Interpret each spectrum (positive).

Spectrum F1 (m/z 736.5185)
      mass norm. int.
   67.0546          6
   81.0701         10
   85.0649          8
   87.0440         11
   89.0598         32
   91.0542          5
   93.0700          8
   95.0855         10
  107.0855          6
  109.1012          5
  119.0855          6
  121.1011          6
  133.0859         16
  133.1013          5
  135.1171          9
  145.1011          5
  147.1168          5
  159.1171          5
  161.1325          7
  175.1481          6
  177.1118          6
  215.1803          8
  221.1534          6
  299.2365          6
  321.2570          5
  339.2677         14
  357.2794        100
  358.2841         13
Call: By mass alone: 161.1325 C12H17+, 135.1171 C10H15+, 121.1011 C9H13+, 119.0855 C9H11+, 109.1012 C8H13+, 107.0855 C8H11+, 95.0855 C7H11+, 93.0700 C7H9+, 89.0598 C4H9O2+, 87.0440 C4H7O2+, 85.0649 C5H9O+, 81.0701 C6H9+, 67.0546 C5H7+. Retention 343 s.

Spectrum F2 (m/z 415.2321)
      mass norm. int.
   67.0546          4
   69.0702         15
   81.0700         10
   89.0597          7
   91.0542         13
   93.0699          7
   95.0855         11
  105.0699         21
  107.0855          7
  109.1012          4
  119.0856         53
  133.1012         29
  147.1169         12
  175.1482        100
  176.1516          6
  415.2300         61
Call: Tentative formulas, best first: C21H35O8+, score 0.84. Assuming C21H35O8+: main product ions: 175.1482 C13H19+, 147.1169 C11H15+, 119.0856 C9H11+, 109.1012 C8H13+, 107.0855 C8H11+, 105.0699 C8H9+, 95.0855 C7H11+, 93.0699 C7H9+, 91.0542 C7H7+, 89.0597 C4H9O2+, 81.0700 C6H9+, 69.0702 C5H9+, 67.0546 C5H7+. Retention 344 s.

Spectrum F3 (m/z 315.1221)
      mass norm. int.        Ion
   57.0704          4    C4H9+
   67.0546          5    C5H7+
   81.0701         10    C6H9+
   84.9599          9
   93.0699          6    C7H9+
   95.0855          9   C7H11+
  105.0335         18   C7H5O+
  109.1013          4   C8H13+
  121.1010          5   C9H13+
  123.1168          7
  149.0598        100  C9H9O2+
  150.0631          4
Call: [M+H]+ of C18H18O5; best candidate, uncertain: Diethylene glycol dibenzoate, O=C(OCCOCCOC(=O)c1ccccc1)c1ccccc1. Retention 344 s.
Structure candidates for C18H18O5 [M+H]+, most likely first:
  Diethylene glycol dibenzoate, O=C(OCCOCCOC(=O)c1ccccc1)c1ccccc1 0.65
  other 0.35

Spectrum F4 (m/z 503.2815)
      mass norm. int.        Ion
   81.0701          5    C6H9+
   89.0597         18  C4H9O2+
   91.0542          5    C7H7+
   93.0699          4    C7H9+
   95.0856          7   C7H11+
  105.0700          5    C8H9+
  107.0857          4   C8H11+
  109.1011          3   C8H13+
  119.0856         10   C9H11+
  121.1012          4   C9H13+
  131.0855          6  C10H11+
  133.0859          9
  133.1010          5
  145.1012          7  C11H13+
  147.1169          5  C11H15+
  159.1170          5  C12H15+
  187.1482         15  C14H19+
  229.1593          4 C16H21O+
  247.1692         15 C16H23O2+
  313.2737          3 C19H37O3+
  397.1141          4
  417.1398         10
  422.1445          3
  433.1931          6
  435.1487         10
  440.1556         24
  458.1665          5
  503.2822        100 C23H44NaO10+ (precursor)
Call: Likely formula C23H44O10 ([M+Na]+, ion C23H44NaO10+). Another ion of the same compound would help confirm this. Retention 344 s.

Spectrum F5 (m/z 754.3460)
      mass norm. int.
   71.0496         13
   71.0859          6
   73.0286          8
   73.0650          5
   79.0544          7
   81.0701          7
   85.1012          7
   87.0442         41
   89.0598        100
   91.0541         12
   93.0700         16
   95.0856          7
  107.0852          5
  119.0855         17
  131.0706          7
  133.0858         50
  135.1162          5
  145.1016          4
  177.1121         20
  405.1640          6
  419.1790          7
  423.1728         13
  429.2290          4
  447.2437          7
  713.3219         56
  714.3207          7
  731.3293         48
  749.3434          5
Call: By mass alone: 131.0706 C6H11O3+, 119.0855 C9H11+, 107.0852 C8H11+, 95.0856 C7H11+, 93.0700 C7H9+, 91.0541 C7H7+, 89.0598 C4H9O2+, 87.0442 C4H7O2+, 85.1012 C6H13+, 81.0701 C6H9+, 79.0544 C6H7+, 73.0650 C4H9O+, 73.0286 C3H5O2+, 71.0859 C5H11+, 71.0496 C4H7O+. Tentative formulas, best first: C33H56NO18+, score 0.43. Retention 345 s.

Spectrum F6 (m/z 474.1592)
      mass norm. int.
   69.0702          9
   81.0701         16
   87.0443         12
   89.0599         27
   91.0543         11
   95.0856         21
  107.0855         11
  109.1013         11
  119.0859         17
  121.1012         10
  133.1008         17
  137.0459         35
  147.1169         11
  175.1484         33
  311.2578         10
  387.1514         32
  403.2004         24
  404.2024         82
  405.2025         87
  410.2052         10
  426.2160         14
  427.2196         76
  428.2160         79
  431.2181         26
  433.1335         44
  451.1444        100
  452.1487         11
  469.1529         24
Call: By mass alone: 147.1169 C11H15+, 121.1012 C9H13+, 119.0859 C9H11+, 109.1013 C8H13+, 107.0855 C8H11+, 95.0856 C7H11+, 91.0543 C7H7+, 89.0599 C4H9O2+, 87.0443 C4H7O2+, 81.0701 C6H9+, 69.0702 C5H9+. Retention 345 s.

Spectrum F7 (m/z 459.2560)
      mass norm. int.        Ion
   57.0704         10    C4H9+
   71.0858         10   C5H11+
   85.1013          7   C6H13+
   87.0441          3  C4H7O2+
   89.0598         63  C4H9O2+
  107.0702          3 C4H11O3+
  133.0860         28
  177.1122          7 C8H17O4+
  195.1228         17 C8H19O5+
  363.3109         42
  459.2556        100 C21H40NaO9+ (precursor)
Call: Likely formula C21H40O9 ([M+Na]+, ion C21H40NaO9+). Another ion of the same compound would help confirm this. Retention 345 s.

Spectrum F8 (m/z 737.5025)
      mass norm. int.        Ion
   57.0704          3    C4H9+
   67.0546          3    C5H7+
   71.0493          3   C4H7O+
   71.0858          3   C5H11+
   73.0287          3  C3H5O2+
   79.0543          3    C6H7+
   81.0700          4    C6H9+
   85.0649          4   C5H9O+
   87.0442         11  C4H7O2+
   89.0598         27 C4H9O2+ from *COC(C)CO
   91.0544          3    C7H7+
   93.0700          4    C7H9+
   95.0855          5   C7H11+
   97.0647          2   C6H9O+
  107.0858          2   C8H11+
  117.0697          2    C9H9+
  119.0855          3   C9H11+
  121.0648          1   C8H9O+
  121.1012          3   C9H13+
  131.0854          3  C10H11+
  133.0859         13
  133.1014          3
  145.1006          2  C11H13+
  147.1167          3  C11H15+
  159.1172          2  C12H15+
  177.1123          4 C8H17O4+
  371.1630         19
  737.5026        100 C36H74NaO13+ (precursor)
Call: [M+Na]+ of C36H74O13, probably PPG (12), CC(O)COC(C)COC(C)COC(C)COC(C)COC(C)COC(C)COC(C)COC(C)COC(C)COC(C)COC(C)CO. Likely class: Organooxygen compounds. Another ion of the same compound would help confirm this. Retention 347 s.

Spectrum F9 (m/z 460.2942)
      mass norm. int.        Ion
   57.0704         21    C4H9+
   71.0858         21   C5H11+
   81.0701          4    C6H9+
   85.1013         14   C6H13+
   89.0598        100  C4H9O2+
   95.0854          5   C7H11+
  107.0702          8 C4H11O3+
  133.0860         43
  151.0967          4 C6H15O4+
  177.1119         11 C8H17O4+
  195.1227         31 C8H19O5+
  227.2012          4 C14H27O2+
  257.2473          5 C16H33O2+
  363.3109         72 C20H43O5+
  364.3147          8
  447.3425          4
Call: [M+NH4]+ of C20H42O8S; a weak lead is CCCCCCCCCCCCOCCOCCOCCOCCOS(=O)(=O)O or something close to it. Retention 348 s.
Structure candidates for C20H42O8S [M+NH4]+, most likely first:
  CCCCCCCCCCCCOCCOCCOCCOCCOS(=O)(=O)O 0.55
  other 0.45

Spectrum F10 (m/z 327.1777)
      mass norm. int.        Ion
   67.0546          3    C5H7+
   69.0702          3    C5H9+
   71.0495          3   C4H7O+
   81.0700          9    C6H9+
   84.9598         18
   89.0598         37  C4H9O2+
   93.0699          4    C7H9+
   95.0856          6   C7H11+
   97.0649          4   C6H9O+
  102.9703          3
  105.0697          2    C8H9+
  107.0856          4   C8H11+
  109.1012          3   C8H13+
  119.0854          3   C9H11+
  121.1011          4   C9H13+
  123.1170          3   C9H15+
  133.0860         17
  133.1011          4
  147.1171          3  C11H15+
  149.1324          5  C11H17+
  177.1117          3 C8H17O4+
  189.1637          5  C14H21+
  207.1745          6 C14H23O+
  239.1307          2
  252.0679          3
  261.0739          9
  270.0786          4
  327.1775        100 C15H28NaO6+ (precursor)
Call: Tentative composition C15H28NaO6+. Another ion of the same compound would help confirm this. Retention 348 s.

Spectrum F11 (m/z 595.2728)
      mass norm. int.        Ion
   71.0858         19   C5H11+
   73.0287         15  C3H5O2+
   79.0542         18    C6H7+
   81.0701         27    C6H9+
   87.0441         22  C4H7O2+
   89.0598         87  C4H9O2+
   91.0543         17    C7H7+
   93.0699         26    C7H9+
   95.0855         23   C7H11+
  105.0699         17    C8H9+
  107.0854         15   C8H11+
  117.0698         16    C9H9+
  119.0853         27   C9H11+
  121.1007         16   C9H13+
  131.0855         22  C10H11+
  133.0860         44
  133.1013         18
  145.1013         22  C11H13+
  147.1170         20  C11H15+
  159.1170         23  C12H15+
  173.1329         14  C13H17+
  273.1851         26 C18H25O2+
  295.1670         18 C18H24NaO2+
  355.1882         38 C20H28NaO4+
  415.2082         37 C22H32NaO6+
  475.2287         35 C24H36NaO8+
  535.2509         45 C26H40NaO10+
  595.2702        100 C28H44NaO12+ (precursor)
Call: Tentative composition C28H44NaO12+. Another ion of the same compound would help confirm this. Retention 348 s.

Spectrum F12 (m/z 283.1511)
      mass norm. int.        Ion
   55.0548          7    C4H7+
   57.0704         12    C4H9+
   67.0546          9    C5H7+
   69.0702         15    C5H9+
   71.0858         11   C5H11+
   79.0543          5    C6H7+
   81.0700         18    C6H9+
   83.0856         12   C6H11+
   85.1012          6   C6H13+
   89.0597        100  C4H9O2+
   93.0699         10    C7H9+
   95.0855         28   C7H11+
   97.1012          9   C7H13+
  107.0855         15   C8H11+
  109.1012         14   C8H13+
  111.0806          5  C7H11O+
  121.1012         12   C9H13+
  123.1169         10   C9H15+
  133.0860         45
  135.1169         18  C10H15+
  139.1115          5  C9H15O+
  149.1327         11  C11H17+
  163.1479          9  C12H19+
  177.1122          7 C8H17O4+
  177.1636          5
  247.2420          5
  279.1385          7
  283.1512         56 C13H24NaO5+ (precursor)
Call: Tentative composition C13H24NaO5+. This scan alone may not settle the call. Retention 349 s.

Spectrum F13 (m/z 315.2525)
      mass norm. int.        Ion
   57.0703         22    C4H9+
   67.0546         30    C5H7+
   69.0702         25    C5H9+
   81.0700         60    C6H9+
   83.0856         15   C6H11+
   84.9599         29
   85.0648         13   C5H9O+
   85.1013         21   C6H13+
   90.0550         29
   93.0699         25    C7H9+
   95.0855         55   C7H11+
   97.0648         52   C6H9O+
   97.1012         14   C7H13+
  105.0336         17   C7H5O+
  107.0855         27   C8H11+
  109.0648         28   C7H9O+
  109.1012         30   C8H13+
  113.0960         24  C7H13O+
  121.1013         35   C9H13+
  123.1168         39   C9H15+
  135.1166         19  C10H15+
  137.1328         16  C10H17+
  139.1118         25  C9H15O+
  149.0598        100
  149.1325         13  C11H17+
  201.1485         18 C11H21O3+
  203.1278         19 C10H19O4+
  279.2318         47 C18H31O2+
Call: Composition C18H35O4+; not identified further. Retention 350 s.

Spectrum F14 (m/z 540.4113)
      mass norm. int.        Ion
   57.0340        100   C3H5O+
   59.0496         31   C3H7O+
   81.0701          8    C6H9+
   89.0598          7  C4H9O2+
   99.0805         21  C6H11O+
  101.0962          6  C6H13O+
  115.0755         17 C6H11O2+
  117.0910          8 C6H13O2+
  142.0265         10 C6H6O4+•
  157.1225         50 C9H17O2+
  215.1643          4 C12H23O3+
  447.3470          4
Call: Likely formula C27H54O9 ([M+NH4]+, ion C27H58NO9+). This scan alone may not settle the call. Retention 351 s.
Structure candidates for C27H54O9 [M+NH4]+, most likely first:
  C=CCOCC(C)OCC(C)OCC(C)OCC(C)OCC(C)OCC(C)OCC(C)OCC(C)O (in silico) 0.06
  C=CCOC(C)COC(C)COC(C)COC(C)COC(C)COC(C)COC(C)COC(C)CO (in silico) 0.04
  other 0.90

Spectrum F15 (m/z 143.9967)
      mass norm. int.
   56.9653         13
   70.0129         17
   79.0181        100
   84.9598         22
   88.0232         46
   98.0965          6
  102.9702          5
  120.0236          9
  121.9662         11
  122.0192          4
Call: By mass alone: 79.0181 C5H3O+. Retention 351 s.

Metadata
Organism or sample type: Homo sapiens
Acquired on: Q Exactive
Study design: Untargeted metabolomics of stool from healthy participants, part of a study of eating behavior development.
Clinical group: healthy
Material: stool
Extract: ethanol-water (9:1)
Method: C18 RP-UHPLC, Q Exactive, positive mode
Title: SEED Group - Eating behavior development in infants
